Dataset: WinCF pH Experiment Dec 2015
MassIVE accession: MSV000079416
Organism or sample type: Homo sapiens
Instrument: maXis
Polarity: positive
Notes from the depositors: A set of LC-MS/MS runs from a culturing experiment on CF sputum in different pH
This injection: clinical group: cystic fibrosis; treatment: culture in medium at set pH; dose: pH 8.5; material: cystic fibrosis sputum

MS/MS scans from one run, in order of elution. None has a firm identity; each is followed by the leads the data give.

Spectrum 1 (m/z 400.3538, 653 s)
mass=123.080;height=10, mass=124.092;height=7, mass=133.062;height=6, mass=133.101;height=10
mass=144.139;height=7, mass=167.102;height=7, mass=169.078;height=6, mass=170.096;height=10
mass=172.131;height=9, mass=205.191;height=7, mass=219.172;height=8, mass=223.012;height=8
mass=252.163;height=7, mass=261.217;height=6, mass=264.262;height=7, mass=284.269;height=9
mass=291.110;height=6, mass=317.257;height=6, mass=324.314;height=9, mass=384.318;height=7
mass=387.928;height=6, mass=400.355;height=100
Ion formula probably C27H46NO+. A better scan would help confirm this.

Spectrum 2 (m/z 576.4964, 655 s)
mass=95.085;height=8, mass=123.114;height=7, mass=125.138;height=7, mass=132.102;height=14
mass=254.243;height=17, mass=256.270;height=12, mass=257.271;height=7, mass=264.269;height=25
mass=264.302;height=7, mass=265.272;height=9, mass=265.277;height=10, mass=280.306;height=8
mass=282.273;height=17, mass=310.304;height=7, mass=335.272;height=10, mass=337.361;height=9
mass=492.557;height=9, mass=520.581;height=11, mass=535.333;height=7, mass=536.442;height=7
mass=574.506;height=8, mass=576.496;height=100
Ion formula probably C34H67NNaO4+. This ion alone may not settle the call.

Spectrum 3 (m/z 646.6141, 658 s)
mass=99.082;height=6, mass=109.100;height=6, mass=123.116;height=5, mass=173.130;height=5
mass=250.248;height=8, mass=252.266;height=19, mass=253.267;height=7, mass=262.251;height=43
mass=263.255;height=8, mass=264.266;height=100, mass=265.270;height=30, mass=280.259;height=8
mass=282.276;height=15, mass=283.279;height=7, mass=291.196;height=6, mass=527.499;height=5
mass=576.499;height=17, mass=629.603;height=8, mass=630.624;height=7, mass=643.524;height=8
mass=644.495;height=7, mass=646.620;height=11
Ion formula probably C42H80NO3+. A better scan would help confirm this.
Assigned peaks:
- m/z 109.100 C8H13+
- m/z 123.116 C9H15+
- m/z 252.266 C17H34N+
- m/z 262.251 C18H32N+
- m/z 264.266 C18H34N+
- m/z 291.196 C18H27O3+

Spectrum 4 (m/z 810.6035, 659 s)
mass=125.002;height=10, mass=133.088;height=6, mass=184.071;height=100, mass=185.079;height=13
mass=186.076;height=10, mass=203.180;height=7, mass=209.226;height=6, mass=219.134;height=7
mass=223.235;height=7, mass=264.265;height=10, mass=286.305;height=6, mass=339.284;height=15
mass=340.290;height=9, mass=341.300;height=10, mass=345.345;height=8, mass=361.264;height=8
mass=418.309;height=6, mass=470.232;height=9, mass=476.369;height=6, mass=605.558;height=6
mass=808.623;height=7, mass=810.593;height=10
No confident match or formula.

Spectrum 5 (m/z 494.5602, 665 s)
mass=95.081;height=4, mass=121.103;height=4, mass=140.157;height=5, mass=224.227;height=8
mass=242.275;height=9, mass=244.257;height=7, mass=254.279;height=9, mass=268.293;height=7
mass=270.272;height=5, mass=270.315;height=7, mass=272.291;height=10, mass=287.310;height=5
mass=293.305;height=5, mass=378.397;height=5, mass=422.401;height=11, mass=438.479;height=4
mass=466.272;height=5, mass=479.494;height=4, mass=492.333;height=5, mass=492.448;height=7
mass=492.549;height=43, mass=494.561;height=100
Ion formula probably C34H72N+. A better scan would help confirm this.

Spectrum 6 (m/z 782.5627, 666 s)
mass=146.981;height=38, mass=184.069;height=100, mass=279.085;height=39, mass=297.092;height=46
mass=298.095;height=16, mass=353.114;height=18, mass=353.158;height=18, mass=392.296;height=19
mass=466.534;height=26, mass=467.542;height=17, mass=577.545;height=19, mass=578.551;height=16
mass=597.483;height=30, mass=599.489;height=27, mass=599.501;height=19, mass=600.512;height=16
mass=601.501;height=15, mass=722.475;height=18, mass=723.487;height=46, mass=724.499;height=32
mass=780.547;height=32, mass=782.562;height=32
Ion formula probably C44H81NO8P+.

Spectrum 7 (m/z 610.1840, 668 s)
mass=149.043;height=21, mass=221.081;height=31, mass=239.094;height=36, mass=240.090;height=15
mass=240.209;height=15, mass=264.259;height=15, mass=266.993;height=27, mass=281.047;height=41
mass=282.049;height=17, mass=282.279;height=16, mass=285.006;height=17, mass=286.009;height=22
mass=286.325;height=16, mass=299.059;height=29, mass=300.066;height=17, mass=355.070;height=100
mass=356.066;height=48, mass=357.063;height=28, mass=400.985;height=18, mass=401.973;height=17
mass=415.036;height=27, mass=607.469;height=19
Unassigned.

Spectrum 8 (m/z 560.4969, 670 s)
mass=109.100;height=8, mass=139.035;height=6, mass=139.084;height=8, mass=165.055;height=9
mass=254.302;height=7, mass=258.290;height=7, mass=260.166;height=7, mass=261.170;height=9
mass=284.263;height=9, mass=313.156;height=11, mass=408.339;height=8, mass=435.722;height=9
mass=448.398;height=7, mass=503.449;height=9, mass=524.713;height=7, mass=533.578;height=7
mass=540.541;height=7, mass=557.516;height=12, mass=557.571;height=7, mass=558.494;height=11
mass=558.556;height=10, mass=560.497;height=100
Composition C34H67NNaO3+; not identified further. This ion alone may not settle the call.

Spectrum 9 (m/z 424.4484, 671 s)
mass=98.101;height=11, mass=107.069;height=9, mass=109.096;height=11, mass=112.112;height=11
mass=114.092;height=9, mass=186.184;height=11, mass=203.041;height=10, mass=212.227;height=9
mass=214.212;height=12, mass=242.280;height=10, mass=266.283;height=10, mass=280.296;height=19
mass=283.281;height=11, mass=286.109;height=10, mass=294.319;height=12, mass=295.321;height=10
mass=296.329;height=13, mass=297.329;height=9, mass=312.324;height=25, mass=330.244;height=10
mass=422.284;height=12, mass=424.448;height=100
Ion formula probably C28H58NO+.

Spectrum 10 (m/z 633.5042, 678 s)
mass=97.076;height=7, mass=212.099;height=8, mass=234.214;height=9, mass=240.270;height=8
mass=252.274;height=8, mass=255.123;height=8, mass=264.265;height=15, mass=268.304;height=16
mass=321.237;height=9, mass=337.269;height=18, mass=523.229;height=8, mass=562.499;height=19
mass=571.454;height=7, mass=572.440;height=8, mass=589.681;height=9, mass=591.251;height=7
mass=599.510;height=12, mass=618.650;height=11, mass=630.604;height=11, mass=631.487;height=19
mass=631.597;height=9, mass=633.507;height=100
Ion formula probably C37H70NaO6+. This spectrum alone may not be enough to confirm it.

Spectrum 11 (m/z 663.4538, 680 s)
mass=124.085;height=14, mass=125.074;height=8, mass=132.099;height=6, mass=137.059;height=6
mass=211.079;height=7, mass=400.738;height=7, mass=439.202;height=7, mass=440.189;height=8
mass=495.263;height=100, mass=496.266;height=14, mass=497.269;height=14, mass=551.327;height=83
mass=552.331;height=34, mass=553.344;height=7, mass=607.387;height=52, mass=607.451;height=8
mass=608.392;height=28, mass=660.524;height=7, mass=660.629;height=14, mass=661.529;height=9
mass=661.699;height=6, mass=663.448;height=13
Composition C42H64O4P+; not identified further. A better scan would help confirm this.
Ranked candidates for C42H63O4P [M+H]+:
- Tris(2,4-di-tert-butylphenyl)phosphate, CC(C)(C)c1ccc(OP(=O)(Oc2ccc(C(C)(C)C)cc2C(C)(C)C)Oc2ccc(C(C)(C)C)cc2C(C)(C)C)c(C(C)(C)C)c1: 0.35
- tris(2,6-ditert-butylphenyl) phosphate, CC(C)(C)c1cccc(C(C)(C)C)c1OP(=O)(Oc1c(C(C)(C)C)cccc1C(C)(C)C)Oc1c(C(C)(C)C)cccc1C(C)(C)C: 0.03
- not listed: 0.62
Assigned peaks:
- m/z 439.202 C26H32O4P+
- m/z 495.263 C30H40O4P+
- m/z 551.327 C34H48O4P+
- m/z 553.344 C34H50O4P+
- m/z 607.387 C38H56O4P+ (loss of C4H8)
- m/z 663.448 C42H64O4P+ precursor

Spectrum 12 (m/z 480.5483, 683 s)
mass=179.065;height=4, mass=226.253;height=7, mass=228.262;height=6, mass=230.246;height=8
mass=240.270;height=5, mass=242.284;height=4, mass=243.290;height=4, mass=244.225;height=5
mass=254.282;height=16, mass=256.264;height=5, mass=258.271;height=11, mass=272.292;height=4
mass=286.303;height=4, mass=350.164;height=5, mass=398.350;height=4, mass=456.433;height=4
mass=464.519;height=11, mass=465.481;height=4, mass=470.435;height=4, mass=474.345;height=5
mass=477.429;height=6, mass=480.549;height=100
Ion formula probably C33H70N+.

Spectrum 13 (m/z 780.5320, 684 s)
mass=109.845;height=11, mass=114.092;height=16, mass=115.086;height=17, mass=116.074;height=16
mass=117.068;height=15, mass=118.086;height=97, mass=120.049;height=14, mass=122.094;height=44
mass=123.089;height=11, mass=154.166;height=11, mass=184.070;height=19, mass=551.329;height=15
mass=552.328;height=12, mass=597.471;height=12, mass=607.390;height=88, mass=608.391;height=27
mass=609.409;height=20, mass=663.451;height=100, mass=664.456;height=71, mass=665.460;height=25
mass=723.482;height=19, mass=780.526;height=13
By mass alone: 118.086 C5H12NO2+, 115.086 C5H11N2O+, 114.092 C6H12NO+.

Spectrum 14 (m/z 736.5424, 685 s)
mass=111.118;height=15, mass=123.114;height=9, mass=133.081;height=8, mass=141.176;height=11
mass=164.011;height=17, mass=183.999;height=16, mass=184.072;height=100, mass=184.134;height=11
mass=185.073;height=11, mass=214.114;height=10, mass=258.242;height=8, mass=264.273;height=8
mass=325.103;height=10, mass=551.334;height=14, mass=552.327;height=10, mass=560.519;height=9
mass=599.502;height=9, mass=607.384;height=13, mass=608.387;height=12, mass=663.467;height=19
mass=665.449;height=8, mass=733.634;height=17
Ion formula probably C39H79NO9P+.
Assigned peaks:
- m/z 164.011 C4H7NO4P+
- m/z 183.999 C3H7NO6P+
- m/z 184.072 C5H15NO4P+
- m/z 258.242 C15H32NO2+
- m/z 325.103 C12H22O8P+
- m/z 551.334 C27H52O9P+
- m/z 552.327 C26H51NO9P+
- m/z 560.519 C33H70NO5+
- m/z 608.387 C30H59NO9P+

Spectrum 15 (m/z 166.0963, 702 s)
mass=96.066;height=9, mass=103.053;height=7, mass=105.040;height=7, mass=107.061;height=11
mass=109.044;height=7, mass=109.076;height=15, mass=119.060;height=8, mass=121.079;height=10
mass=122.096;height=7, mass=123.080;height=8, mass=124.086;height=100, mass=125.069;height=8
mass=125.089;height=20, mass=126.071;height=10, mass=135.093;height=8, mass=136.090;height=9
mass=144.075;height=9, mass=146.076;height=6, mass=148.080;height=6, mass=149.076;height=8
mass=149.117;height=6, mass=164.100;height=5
C8H12N3O+; most likely C8H11N3O as [M+H]+. No structure assigned.
Ranked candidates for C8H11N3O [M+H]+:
- CC(=O)Nc1cc(C)cc(N)n1 (in silico): 0.10
- CC(=O)Nc1ccc(C)c(N)n1 (in silico): 0.05
- not listed: 0.85
Assigned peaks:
- m/z 109.076 C6H9N2+ (loss of C2H3NO)
- m/z 119.060 C7H7N2+ (loss of CH5NO)
- m/z 124.086 C6H10N3+ (loss of C2H2O)

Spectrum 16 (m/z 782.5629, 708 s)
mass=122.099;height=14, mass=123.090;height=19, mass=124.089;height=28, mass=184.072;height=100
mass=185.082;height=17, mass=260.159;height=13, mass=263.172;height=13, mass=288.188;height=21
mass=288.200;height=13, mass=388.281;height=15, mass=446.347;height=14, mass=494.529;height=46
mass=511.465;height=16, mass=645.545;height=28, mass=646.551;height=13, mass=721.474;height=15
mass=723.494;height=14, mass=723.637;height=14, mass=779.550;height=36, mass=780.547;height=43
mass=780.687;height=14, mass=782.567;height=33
Probably PC 36:4, C44H80NO8P, as [M+H]+.
Assigned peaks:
- m/z 184.072 C5H15NO4P+
- m/z 185.082 C12H11NO+•
- m/z 388.281 C24H38NO3+
- m/z 494.529 C33H68NO+
- m/z 645.545 C41H73O5+
- m/z 723.494 C41H72O8P+ (loss of C3H9N)
- m/z 782.567 C44H81NO8P+ precursor

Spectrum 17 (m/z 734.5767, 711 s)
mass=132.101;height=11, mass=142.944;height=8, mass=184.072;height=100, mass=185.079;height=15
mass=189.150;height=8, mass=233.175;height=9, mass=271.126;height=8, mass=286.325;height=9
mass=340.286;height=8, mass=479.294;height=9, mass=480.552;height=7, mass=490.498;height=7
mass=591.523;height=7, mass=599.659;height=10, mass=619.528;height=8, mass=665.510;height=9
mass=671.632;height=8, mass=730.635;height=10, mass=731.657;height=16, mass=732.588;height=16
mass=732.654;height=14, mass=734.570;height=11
Tentatively the lipid SM 34:2;O3 (C39H77N2O7P, [M+NH4]+).
Assigned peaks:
- m/z 132.101 C6H14NO2+
- m/z 185.079 C7H11N3O3+•
- m/z 233.175 C12H25O4+
- m/z 490.498 C33H64NO+
- m/z 734.570 C39H81N3O7P+ precursor

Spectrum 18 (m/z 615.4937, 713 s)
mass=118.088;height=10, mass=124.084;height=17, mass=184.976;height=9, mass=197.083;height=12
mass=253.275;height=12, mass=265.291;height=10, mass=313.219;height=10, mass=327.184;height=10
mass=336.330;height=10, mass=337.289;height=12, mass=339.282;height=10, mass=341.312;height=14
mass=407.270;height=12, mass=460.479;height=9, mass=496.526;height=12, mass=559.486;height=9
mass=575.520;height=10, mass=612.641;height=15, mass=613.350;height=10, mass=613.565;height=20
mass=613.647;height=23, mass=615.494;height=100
Ion formula probably C39H67O5+. This ion alone may not settle the call.

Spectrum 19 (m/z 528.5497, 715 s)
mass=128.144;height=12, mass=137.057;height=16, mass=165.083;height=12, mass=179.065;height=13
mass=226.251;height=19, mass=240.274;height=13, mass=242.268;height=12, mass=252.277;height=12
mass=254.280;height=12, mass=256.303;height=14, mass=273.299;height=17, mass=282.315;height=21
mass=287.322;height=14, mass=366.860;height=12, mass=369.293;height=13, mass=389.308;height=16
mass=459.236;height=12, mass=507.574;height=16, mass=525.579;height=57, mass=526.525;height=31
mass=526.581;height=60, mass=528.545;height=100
No confident match or formula.

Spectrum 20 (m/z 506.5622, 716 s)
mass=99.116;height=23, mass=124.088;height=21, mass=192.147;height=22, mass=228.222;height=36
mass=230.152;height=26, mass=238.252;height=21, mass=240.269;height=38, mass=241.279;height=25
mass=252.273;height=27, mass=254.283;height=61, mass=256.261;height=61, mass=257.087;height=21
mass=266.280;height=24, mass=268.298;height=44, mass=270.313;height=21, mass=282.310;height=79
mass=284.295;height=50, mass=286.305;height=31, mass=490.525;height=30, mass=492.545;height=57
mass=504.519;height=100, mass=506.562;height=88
Ion formula probably C35H72N+. A better scan would help confirm this. Much of the strong signal is not assigned to this ion.

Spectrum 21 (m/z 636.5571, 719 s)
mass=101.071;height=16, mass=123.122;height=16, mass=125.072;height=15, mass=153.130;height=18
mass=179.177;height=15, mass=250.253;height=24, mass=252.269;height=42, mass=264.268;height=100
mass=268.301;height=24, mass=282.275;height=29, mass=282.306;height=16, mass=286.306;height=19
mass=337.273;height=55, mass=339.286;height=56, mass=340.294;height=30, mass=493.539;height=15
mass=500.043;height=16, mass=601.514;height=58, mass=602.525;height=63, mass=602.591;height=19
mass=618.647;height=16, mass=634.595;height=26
By mass alone: 101.071 C4H9N2O+.

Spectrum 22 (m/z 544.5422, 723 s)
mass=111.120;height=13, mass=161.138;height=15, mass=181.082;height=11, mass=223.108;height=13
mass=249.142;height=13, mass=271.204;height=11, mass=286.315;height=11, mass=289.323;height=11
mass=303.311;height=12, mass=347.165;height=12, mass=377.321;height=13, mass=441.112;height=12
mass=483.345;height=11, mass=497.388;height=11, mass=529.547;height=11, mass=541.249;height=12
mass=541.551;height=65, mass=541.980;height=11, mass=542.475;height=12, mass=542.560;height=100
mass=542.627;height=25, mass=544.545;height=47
By mass alone: 161.138 C6H17N4O+.
